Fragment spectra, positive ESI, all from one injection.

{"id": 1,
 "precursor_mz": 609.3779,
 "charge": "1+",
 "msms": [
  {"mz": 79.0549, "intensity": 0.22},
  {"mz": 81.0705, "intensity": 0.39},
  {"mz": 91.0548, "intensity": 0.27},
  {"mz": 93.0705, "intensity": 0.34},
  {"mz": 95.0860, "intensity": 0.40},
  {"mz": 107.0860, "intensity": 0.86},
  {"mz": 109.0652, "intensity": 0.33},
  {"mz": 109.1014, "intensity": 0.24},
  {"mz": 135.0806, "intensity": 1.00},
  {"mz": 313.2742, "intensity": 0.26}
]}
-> Fragments with one fitting formula: 135.0806 C9H11O+, 107.0860 C8H11+, 95.0860 C7H11+. Candidate ion formulas, none certain: C37H53O7+ (100% of fragment height). Top candidate: [M+H]+ of C37H52O7. Elutes at 14.4 min.

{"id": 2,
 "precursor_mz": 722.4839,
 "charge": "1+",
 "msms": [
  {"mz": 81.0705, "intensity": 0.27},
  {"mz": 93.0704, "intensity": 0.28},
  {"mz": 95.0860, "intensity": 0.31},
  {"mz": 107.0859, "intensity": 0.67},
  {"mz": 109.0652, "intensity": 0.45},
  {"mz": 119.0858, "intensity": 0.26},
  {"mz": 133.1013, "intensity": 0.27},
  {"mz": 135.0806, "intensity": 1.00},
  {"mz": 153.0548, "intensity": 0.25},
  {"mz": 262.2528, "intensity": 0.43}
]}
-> Candidate ion formulas, none certain: C40H68NO10+ (100% of fragment height). If C40H68NO10+: peaks explained: 135.0806 C9H11O+, 109.0652 C7H9O+, 107.0859 C8H11+. Elutes at 14.4 min.

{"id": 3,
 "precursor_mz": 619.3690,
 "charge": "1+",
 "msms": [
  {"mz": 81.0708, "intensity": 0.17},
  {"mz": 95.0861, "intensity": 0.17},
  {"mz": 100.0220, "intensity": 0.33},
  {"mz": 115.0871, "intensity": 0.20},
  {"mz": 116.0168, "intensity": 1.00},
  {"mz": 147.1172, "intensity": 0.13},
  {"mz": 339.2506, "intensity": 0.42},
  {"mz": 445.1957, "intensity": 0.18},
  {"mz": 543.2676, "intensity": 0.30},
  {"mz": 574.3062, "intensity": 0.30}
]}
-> Fragments with one fitting formula: 147.1172 C11H15+, 115.0871 C5H11N2O+, 95.0861 C7H11+. Elutes at 14.5 min.

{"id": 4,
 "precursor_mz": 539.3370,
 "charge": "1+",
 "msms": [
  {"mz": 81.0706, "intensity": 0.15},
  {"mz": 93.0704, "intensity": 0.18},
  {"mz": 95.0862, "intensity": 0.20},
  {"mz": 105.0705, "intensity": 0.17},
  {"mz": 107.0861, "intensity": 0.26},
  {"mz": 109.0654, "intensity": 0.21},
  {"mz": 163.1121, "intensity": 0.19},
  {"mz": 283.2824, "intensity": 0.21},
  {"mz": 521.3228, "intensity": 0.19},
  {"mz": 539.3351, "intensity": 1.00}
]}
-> Ion formula probably C33H47O6+. Elutes at 14.5 min.

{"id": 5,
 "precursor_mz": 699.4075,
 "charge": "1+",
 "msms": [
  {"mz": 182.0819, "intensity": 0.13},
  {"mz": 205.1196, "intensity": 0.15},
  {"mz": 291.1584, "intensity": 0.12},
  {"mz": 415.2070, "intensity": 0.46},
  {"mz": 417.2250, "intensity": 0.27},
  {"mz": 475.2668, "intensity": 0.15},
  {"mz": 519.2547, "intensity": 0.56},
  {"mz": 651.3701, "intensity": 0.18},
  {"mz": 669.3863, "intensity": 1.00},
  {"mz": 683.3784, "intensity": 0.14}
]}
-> Ion formula probably C38H60NaO10+. A better scan would help confirm this. Elutes at 14.7 min.

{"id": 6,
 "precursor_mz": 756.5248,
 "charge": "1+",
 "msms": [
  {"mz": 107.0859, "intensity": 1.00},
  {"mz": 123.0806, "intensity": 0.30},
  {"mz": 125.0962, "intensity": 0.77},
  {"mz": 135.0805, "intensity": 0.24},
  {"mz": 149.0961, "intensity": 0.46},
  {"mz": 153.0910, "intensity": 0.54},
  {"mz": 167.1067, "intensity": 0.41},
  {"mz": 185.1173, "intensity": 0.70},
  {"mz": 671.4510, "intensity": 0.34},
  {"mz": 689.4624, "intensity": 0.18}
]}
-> Main product ions: 185.1173 C10H17O3+, 167.1067 C10H15O2+, 153.0910 C9H13O2+, 149.0961 C10H13O+, 125.0962 C8H13O+, 107.0859 C8H11+. C41H74NO11+; most likely C41H70O11 as [M+NH4]+. No structure assigned. Elutes at 14.7 min.
Ranked candidates for C41H70O11 [M+NH4]+: 0.08 COC1CC(CC2CCC(C)C(C(C)C(=O)O)O2)OC2(OC(C)(C3CCC(C)(C4OC(C5OC(CO)(OC)C(C)CC5C)CC4C)O3)CC2C)C1C | 0.04 COCC1(O)OC(C2CC(C)C(C3(C)CCC(C4(C)CC(C)C5(OC(CC6CCC(C)C(C(C)C(=O)O)O6)CC(OC)C5C)O4)O3)O2)C(C)CC1C | 0.04 COC(=O)C(C)C1OC(CC2CC(OC)C(C)C3(O2)OC(C)(C2CCC(C)(C4OC(C5OC(O)(CO)C(C)CC5C)CC4C)O2)CC3C)CCC1C (in silico) | 0.04 COC1CC(CC(O)CCC(C)C=C(C)C(=O)O)OC2(OC(C)(C3CCC(C)(C4OC(C5OC(OC)(OC)C(C)CC5C)CC4C)O3)CC2C)C1C | 0.80 other

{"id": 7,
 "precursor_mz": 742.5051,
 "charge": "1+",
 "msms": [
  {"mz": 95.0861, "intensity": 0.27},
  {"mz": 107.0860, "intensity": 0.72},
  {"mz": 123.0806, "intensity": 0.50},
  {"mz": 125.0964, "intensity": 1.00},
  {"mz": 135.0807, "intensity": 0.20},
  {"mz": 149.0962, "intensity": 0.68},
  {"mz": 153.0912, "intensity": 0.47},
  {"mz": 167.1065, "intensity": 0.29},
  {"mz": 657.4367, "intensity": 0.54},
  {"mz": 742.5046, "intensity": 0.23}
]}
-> Fragments with one fitting formula: 149.0962 C10H13O+, 125.0964 C8H13O+, 107.0860 C8H11+. Elutes at 14.8 min.

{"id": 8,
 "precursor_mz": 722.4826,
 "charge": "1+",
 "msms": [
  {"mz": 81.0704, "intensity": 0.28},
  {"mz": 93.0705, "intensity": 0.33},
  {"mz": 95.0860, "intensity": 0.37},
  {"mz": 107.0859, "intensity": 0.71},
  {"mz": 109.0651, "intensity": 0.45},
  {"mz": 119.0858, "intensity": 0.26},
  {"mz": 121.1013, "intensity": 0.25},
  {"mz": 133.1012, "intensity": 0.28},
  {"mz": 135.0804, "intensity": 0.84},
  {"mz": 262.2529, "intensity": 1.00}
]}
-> Ion formula probably C40H68NO10+. Another ion of the same compound would help confirm this. Elutes at 14.9 min.

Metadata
MS platform: Q Exactive
Extract: methanol
Run type: medium control
Project: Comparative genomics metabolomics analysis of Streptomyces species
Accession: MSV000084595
